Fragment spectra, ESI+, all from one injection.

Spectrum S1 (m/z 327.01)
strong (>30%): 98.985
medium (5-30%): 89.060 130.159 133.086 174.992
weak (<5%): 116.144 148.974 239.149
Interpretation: By mass alone: 89.060 C4H9O2+. Often a marker: 89.060 (polyethylene glycol unit); isomers are possible. No formula scored well. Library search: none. Observed at 65.7 min.

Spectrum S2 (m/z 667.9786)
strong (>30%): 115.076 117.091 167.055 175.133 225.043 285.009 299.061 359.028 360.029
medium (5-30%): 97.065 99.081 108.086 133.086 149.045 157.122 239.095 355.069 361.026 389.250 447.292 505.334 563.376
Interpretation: By mass alone: 115.076 C6H11O2+, 99.081 C6H11O+, 97.065 C6H9O+. No formula scored well. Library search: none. Observed at 65.7 min.

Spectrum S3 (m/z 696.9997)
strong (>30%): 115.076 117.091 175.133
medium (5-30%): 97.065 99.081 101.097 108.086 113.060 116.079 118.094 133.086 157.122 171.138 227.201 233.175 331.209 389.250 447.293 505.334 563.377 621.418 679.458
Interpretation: By mass alone: 115.076 C6H11O2+, 101.097 C6H13O+, 99.081 C6H11O+, 97.065 C6H9O+. No formula scored well. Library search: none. Observed at 65.7 min.

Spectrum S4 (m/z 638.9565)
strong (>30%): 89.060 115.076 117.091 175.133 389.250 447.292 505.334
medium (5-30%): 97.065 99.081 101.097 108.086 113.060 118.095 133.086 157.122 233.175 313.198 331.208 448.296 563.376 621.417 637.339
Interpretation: By mass alone: 115.076 C6H11O2+, 113.060 C6H9O2+, 101.097 C6H13O+, 99.081 C6H11O+, 97.065 C6H9O+, 89.060 C4H9O2+. Often a marker: 89.060 (polyethylene glycol unit); isomers are possible. No formula scored well. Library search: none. Observed at 65.8 min.

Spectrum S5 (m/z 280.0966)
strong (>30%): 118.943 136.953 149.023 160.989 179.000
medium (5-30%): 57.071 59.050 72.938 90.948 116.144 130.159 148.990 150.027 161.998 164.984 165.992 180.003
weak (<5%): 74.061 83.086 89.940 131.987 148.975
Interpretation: By mass alone: 116.144 C7H18N+, 59.050 C3H7O+, 57.071 C4H9+. No formula scored well. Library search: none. Observed at 65.8 min.

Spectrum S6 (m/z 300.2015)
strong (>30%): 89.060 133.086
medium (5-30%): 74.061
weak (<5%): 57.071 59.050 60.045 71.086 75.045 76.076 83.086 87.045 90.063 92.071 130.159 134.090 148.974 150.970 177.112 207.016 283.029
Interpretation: By mass alone: 89.060 C4H9O2+, 74.061 C3H8NO+. Often a marker: 89.060 (polyethylene glycol unit); isomers are possible. No formula scored well. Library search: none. Observed at 65.8 min.

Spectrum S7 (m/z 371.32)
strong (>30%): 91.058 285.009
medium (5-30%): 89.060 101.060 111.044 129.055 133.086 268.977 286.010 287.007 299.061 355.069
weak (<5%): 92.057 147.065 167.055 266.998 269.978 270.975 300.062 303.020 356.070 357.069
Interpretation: Reads as siloxane background ion. Observed at 65.8 min.

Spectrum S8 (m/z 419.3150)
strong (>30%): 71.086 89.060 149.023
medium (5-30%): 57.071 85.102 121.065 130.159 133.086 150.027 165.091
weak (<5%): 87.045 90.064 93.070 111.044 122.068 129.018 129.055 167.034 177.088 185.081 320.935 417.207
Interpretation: By mass alone: 130.159 C8H20N+, 89.060 C4H9O2+, 85.102 C6H13+, 71.086 C5H11+, 57.071 C4H9+. Often a marker: 89.060 (polyethylene glycol unit); isomers are possible. No formula scored well. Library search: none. Observed at 66.0 min.

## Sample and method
Sample origin: Theonella swinhoei
MS platform: Q Exactive
Preparation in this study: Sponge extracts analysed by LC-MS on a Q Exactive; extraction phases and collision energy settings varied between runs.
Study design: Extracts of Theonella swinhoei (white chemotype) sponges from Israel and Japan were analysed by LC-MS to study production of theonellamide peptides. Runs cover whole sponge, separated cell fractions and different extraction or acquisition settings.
Project: Theonella swinhoei (white chemotype)
